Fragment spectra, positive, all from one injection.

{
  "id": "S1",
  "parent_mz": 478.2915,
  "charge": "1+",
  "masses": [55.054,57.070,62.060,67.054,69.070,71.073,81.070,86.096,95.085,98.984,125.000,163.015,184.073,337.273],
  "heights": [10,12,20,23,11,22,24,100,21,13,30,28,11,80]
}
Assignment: Ion formula probably C25H45KNO5+. Another ion of the same compound would help confirm this. Confidence 0.79. tR 2.9 min.
Assigned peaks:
- m/z 337.273 C21H37O3+ loss of C4H8KNO2
- m/z 184.073 C7H15KNO2+
- m/z 163.015 C7H8KO2+
- m/z 125.000 C4H6KO2+
- m/z 98.984 C2H4KO2+
- m/z 95.085 C7H11+
- m/z 86.096 C5H12N+
- m/z 81.070 C6H9+
- m/z 69.070 C5H9+
- m/z 67.054 C5H7+
- m/z 62.060 C2H8NO+
- m/z 57.070 C4H9+
- m/z 55.054 C4H7+

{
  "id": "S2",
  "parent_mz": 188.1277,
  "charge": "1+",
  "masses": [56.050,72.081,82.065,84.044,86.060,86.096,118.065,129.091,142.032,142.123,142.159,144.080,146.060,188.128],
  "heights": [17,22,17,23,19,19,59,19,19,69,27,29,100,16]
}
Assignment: The ion is C9H18NO3+. Confidence 0.99. tR 3.5 min.
Ranked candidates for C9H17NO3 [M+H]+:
- 0.11 CC(O)C(NC1CCCC1)C(=O)O
- 0.89 none of these
Assigned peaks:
- m/z 188.128 precursor
- m/z 142.123 C8H16NO+ loss of CH2O2
- m/z 129.091 C7H13O2+ loss of C2H5NO
- m/z 118.065 C8H8N+ loss of CH10O3
- m/z 86.096 C5H12N+ loss of C4H6O3
- m/z 86.060 C4H8NO+ loss of C5H10O2
- m/z 84.044 C4H6NO+ loss of C5H12O2
- m/z 82.065 C5H8N+ loss of C4H10O3
- m/z 72.081 C4H10N+ loss of C5H8O3
- m/z 56.050 C3H6N+ loss of C6H12O3

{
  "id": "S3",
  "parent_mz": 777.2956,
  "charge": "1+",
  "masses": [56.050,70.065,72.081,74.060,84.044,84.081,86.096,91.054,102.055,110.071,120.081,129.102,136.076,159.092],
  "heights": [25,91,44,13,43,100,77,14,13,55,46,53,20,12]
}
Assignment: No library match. No confident formula. Small ions: 159.092 C10H11N2+, 136.076 C8H10NO+, 129.102 C6H13N2O+, 120.081 C8H10N+, 110.071 C5H8N3+, 102.055 C4H8NO2+, 91.054 C7H7+, 86.096 C5H12N+, 84.081 C5H10N+, 84.044 C4H6NO+, 74.060 C3H8NO+, 72.081 C4H10N+, 70.065 C4H8N+, 56.050 C3H6N+. tR 6.1 min.

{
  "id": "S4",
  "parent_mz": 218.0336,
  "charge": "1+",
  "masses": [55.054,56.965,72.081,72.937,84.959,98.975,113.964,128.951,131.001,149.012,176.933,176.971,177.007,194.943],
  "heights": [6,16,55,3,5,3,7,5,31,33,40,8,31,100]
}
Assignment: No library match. No confident formula. Small ions: 55.054 C4H7+. tR 6.8 min.

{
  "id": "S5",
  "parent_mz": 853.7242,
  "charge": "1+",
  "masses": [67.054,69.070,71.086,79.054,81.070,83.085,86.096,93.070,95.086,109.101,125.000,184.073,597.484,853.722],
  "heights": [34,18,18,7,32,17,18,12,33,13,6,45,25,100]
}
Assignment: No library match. No confident formula. Small ions: 109.101 C8H13+, 95.086 C7H11+, 93.070 C7H9+, 86.096 C5H12N+, 83.085 C6H11+, 81.070 C6H9+, 79.054 C6H7+, 71.086 C5H11+, 69.070 C5H9+, 67.054 C5H7+. tR 5.2 min.

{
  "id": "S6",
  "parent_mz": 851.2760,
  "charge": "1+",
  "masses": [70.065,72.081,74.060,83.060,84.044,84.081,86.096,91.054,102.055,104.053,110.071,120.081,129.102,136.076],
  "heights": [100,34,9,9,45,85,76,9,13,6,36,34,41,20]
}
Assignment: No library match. No confident formula. Small ions: 136.076 C8H10NO+, 129.102 C6H13N2O+, 120.081 C8H10N+, 110.071 C5H8N3+, 102.055 C4H8NO2+, 91.054 C7H7+, 86.096 C5H12N+, 84.081 C5H10N+, 84.044 C4H6NO+, 83.060 C4H7N2+, 74.060 C3H8NO+, 72.081 C4H10N+, 70.065 C4H8N+. tR 6.0 min.

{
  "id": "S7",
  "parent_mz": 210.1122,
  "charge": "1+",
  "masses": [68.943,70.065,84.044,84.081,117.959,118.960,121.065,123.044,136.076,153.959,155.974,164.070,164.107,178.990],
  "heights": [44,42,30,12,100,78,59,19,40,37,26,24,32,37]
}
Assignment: Likely formula C11H15NO3 ([M+H]+, ion C11H16NO3+). tR 5.8 min.

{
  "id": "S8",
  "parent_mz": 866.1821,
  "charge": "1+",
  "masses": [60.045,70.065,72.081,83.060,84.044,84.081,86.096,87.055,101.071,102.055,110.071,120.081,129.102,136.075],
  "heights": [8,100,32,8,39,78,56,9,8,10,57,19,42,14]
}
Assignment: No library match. No confident formula. Small ions: 129.102 C6H13N2O+, 120.081 C8H10N+, 110.071 C5H8N3+, 102.055 C4H8NO2+, 101.071 C4H9N2O+, 87.055 C3H7N2O+, 86.096 C5H12N+, 84.081 C5H10N+, 84.044 C4H6NO+, 83.060 C4H7N2+, 72.081 C4H10N+, 70.065 C4H8N+, 60.045 C2H6NO+. tR 6.2 min.

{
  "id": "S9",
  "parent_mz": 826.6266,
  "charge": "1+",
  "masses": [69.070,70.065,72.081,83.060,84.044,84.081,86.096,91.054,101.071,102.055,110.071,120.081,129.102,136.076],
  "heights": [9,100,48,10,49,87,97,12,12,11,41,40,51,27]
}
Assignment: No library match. No confident formula. Small ions: 136.076 C8H10NO+, 129.102 C6H13N2O+, 120.081 C8H10N+, 110.071 C5H8N3+, 102.055 C4H8NO2+, 101.071 C4H9N2O+, 91.054 C7H7+, 86.096 C5H12N+, 84.081 C5H10N+, 84.044 C4H6NO+, 83.060 C4H7N2+, 72.081 C4H10N+, 70.065 C4H8N+, 69.070 C5H9+. tR 5.9 min.

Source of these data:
Organism or sample type: Mus musculus
Acquired on: Q Exactive
Study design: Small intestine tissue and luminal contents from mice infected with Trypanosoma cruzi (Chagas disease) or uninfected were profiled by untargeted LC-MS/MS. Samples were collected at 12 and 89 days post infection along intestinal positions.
Health: healthy
Material: small intestine tissue
Setting: ileum
Distance from anus: 15 cm
Method: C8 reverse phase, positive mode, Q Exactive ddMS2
Treatment: uninfected control
Time: 89 days post infection
Title: Mice GIMap Small-Intestine Positive
Accession: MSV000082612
